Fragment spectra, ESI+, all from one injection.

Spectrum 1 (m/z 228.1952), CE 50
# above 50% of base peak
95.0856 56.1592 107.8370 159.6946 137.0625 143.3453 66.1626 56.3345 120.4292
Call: The ion is C13H26NO2+. This scan alone may not settle the call. Much of the strong signal is not assigned to this ion. It comes off at 13.5 min.

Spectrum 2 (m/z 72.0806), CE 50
# above 50% of base peak
72.0807 [precursor]
# 20-50%
55.0542 [C4H7+ (NH3 lost)]
# 5-20%
44.0494 [C2H6N+ (C2H4 lost)] 67.1823
Call: Ion C4H10N+, likely [M+H]+ of C4H9N; structure open. Estimated probability 0.88. It comes off at 13.5 min.
Structure candidates for C4H9N [M+H]+, most likely first: Pyrrolidine, C1CCNC1: 0.18; butan-1-imine, CCCC=N: 0.03; not listed: 0.79

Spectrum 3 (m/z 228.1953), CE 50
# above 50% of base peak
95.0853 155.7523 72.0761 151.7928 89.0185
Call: The ion is C13H26NO2+. Much of the strong signal is not assigned to this ion. It comes off at 13.5 min.

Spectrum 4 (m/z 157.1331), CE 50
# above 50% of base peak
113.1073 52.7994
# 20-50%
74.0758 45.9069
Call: Best ion formula, uncertain: C8H17N2O+. Much of the strong signal is not assigned to this ion. It comes off at 13.5 min.

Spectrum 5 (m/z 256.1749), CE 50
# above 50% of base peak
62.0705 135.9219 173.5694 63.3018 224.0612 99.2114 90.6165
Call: Best ion formula, uncertain: C10H26NO6+. Another ion of the same compound would help confirm this. Much of the strong signal is not assigned to this ion. It comes off at 13.5 min.

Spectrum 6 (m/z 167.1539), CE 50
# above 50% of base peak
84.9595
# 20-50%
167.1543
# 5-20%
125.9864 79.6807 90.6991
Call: Reads as inorganic or metal-containing ion. This scan alone may not settle the call. Estimated probability 0.78. The spectrum may be mixed. It comes off at 13.5 min.

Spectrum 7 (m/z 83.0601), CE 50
# above 50% of base peak
42.0337 [C2H4N+ (C2H3N lost)]
# 20-50%
83.0603 [precursor]
# below 5%
70.7873 71.1440 74.1204
Call: The ion is C4H7N2+. This scan alone may not settle the call. Estimated probability 0.98. It comes off at 13.5 min.

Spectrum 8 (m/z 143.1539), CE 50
# above 50% of base peak
100.1120 [C6H14N+ (C2H5N lost)] 72.0810 [C4H10N+ (C4H9N lost)]
# 20-50%
50.4926 58.9550
Call: The ion is C8H19N2+. Estimated probability 0.99. It comes off at 13.5 min.

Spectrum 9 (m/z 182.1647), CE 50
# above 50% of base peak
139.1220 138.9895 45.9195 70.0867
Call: Best ion formula, uncertain: C10H20N3+. This scan alone may not settle the call. Much of the strong signal is not assigned to this ion. It comes off at 13.5 min.

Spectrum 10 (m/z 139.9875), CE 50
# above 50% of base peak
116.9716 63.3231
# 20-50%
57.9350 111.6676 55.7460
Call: Reads as inorganic or metal-containing ion. This scan alone may not settle the call. Estimated probability 0.78. It comes off at 13.5 min.

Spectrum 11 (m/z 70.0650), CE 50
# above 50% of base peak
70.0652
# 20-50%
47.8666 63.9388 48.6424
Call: The ion is C4H8N+. This scan alone may not settle the call. It comes off at 13.6 min.

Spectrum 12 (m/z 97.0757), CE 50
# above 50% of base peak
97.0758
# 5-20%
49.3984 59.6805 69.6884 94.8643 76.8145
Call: Best ion formula, uncertain: C5H9N2+. This scan alone may not settle the call. It comes off at 13.5 min.

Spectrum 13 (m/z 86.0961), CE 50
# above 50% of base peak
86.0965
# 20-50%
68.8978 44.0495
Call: The ion is C5H12N+. This scan alone may not settle the call. It comes off at 13.5 min.

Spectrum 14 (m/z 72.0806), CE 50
# above 50% of base peak
72.0807 [precursor]
# 20-50%
55.0542 [C4H7+ (NH3 lost)]
# 5-20%
44.0495 [C2H6N+ (C2H4 lost)] 55.4789
Call: Ion C4H10N+, likely [M+H]+ of C4H9N; structure open. Estimated probability 0.88. It comes off at 13.5 min.
Structure candidates for C4H9N [M+H]+, most likely first: Pyrrolidine, C1CCNC1: 0.18; butan-1-imine, CCCC=N: 0.03; not listed: 0.79

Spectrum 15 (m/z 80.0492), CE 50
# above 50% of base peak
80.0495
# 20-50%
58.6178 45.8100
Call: Best ion formula, uncertain: C5H6N+. Possibly formed in the source. It comes off at 13.5 min.

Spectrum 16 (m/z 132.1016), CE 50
# above 50% of base peak
86.0963 [C5H12N+ (CH2O2 lost)]
# 5-20%
44.0495 [C2H6N+ (C4H8O2 lost)] 45.2174 70.8742 82.6217 90.6888
Call: Ion C6H14NO2+, likely [M+H]+ of C6H13NO2; structure open. Likely class: Carboxylic acids and derivatives. Estimated probability 0.99. It comes off at 13.6 min.
Structure candidates for C6H13NO2 [M+H]+, most likely first: Leucine, CC(C)CC(N)C(=O)O: 0.33; not listed: 0.67

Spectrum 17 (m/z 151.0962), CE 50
# above 50% of base peak
45.0335 [C2H5O+ (C4H10O3 lost)]
# 20-50%
62.3908 47.9590 43.4243
Call: The ion is C6H15O4+. This scan alone may not settle the call. Estimated probability 0.97. It comes off at 13.6 min.
Structure candidates for C6H14O4 [M+H]+, most likely first: Triethylene glycol, OCCOCCOCCO: 0.10; 2,4-dimethoxybutane-1,3-diol, COCC(O)C(CO)OC: 0.03; not listed: 0.87

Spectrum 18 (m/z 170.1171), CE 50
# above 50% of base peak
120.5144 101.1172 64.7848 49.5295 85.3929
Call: The ion is C9H16NO2+. This scan alone may not settle the call. Much of the strong signal is not assigned to this ion. It comes off at 13.5 min.

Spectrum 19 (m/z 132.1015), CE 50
# above 50% of base peak
86.0964 [C5H12N+ (CH2O2 lost)]
# 5-20%
44.0496 [C2H6N+ (C4H8O2 lost)] 70.6412 64.6423 44.0759 68.2966
Call: Ion C6H14NO2+, likely [M+H]+ of C6H13NO2; structure open. Likely class: Carboxylic acids and derivatives. Estimated probability 0.99. It comes off at 13.5 min.
Structure candidates for C6H13NO2 [M+H]+, most likely first: Leucine, CC(C)CC(N)C(=O)O: 0.33; not listed: 0.67

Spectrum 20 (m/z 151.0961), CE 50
# above 50% of base peak
45.0336 [C2H5O+ (C4H10O3 lost)]
# 20-50%
42.0340 45.8837
Call: [M+H]+ of C6H14O4; a weak lead is Triethylene glycol, OCCOCCOCCO or something close to it. Likely class: Organooxygen compounds. Estimated probability 0.52. It comes off at 13.5 min.
Structure candidates for C6H14O4 [M+H]+, most likely first: Triethylene glycol, OCCOCCOCCO: 0.45; not listed: 0.55

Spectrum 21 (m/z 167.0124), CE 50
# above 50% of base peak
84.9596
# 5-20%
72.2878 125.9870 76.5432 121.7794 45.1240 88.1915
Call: Reads as inorganic or metal-containing ion. This scan alone may not settle the call. Estimated probability 0.78. It comes off at 13.6 min.

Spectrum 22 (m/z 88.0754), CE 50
# above 50% of base peak
88.0755 [precursor] 70.0651 [C4H8N+ (H2O lost)]
# 20-50%
43.0178 [C2H3O+ (C2H7N lost)]
# 5-20%
49.4925 72.6382 74.2390 50.3963
Call: Ion C4H10NO+, likely [M+H]+ of C4H9NO; structure open. Estimated probability 0.88. It comes off at 13.5 min.
Structure candidates for C4H9NO [M+H]+, most likely first: Dimethylacetamide, CC(=O)N(C)C: 0.12; 3-aminobutan-2-one, CC(=O)C(C)N: 0.07; pyrrolidin-3-ol, OC1CCNC1: 0.04; 2-(1-Aziridinyl)ethanol, OCCN1CC1: 0.03; not listed: 0.74

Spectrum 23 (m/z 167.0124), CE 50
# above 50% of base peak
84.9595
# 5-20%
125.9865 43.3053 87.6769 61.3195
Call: Reads as inorganic or metal-containing ion. This scan alone may not settle the call. Estimated probability 0.78. It comes off at 13.5 min.

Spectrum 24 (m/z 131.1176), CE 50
# above 50% of base peak
131.1175 [precursor]
# 20-50%
88.0757 [C4H10NO+ (C2H5N lost)]
# 5-20%
57.0698 [C4H9+ (C2H6N2O lost)] 53.0231
Call: Ion C6H15N2O+, likely [M+H]+ of C6H14N2O; structure open. Estimated probability 0.78. The spectrum may be mixed. It comes off at 13.5 min.

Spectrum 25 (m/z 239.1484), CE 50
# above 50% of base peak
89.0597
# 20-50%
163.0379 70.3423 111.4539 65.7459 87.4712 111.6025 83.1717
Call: The ion is C10H23O6+. This scan alone may not settle the call. Much of the strong signal is not assigned to this ion. It comes off at 13.5 min.

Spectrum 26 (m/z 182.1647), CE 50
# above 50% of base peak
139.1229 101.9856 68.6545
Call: Best ion formula, uncertain: C10H20N3+. The spectrum may be mixed. It comes off at 13.6 min.

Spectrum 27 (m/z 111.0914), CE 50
# above 50% of base peak
111.0915 [precursor]
# 20-50%
70.0650 [C4H8N+ (C2H3N lost)]
# below 5%
102.3340
Call: The ion is C6H11N2+. This scan alone may not settle the call. Estimated probability 0.97. It comes off at 13.5 min.

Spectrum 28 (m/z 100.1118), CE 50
# above 50% of base peak
100.1119 [precursor]
# 5-20%
55.0542 [C4H7+ (C2H7N lost)] 49.1620
Call: The ion is C6H14N+. This scan alone may not settle the call. Estimated probability 0.98. It comes off at 13.5 min.

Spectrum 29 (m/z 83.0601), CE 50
# above 50% of base peak
42.0338 [C2H4N+ (C2H3N lost)]
# 20-50%
83.0602 [precursor]
# below 5%
40.2411 44.3189 45.1113
Call: The ion is C4H7N2+. This scan alone may not settle the call. Estimated probability 0.98. It comes off at 13.5 min.

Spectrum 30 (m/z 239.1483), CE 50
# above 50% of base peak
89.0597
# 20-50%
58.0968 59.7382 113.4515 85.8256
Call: The ion is C10H23O6+. This scan alone may not settle the call. Much of the strong signal is not assigned to this ion. It comes off at 13.5 min.

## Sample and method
MS platform: Thermo Orbitrap Exploris 240
Run type: blank
Data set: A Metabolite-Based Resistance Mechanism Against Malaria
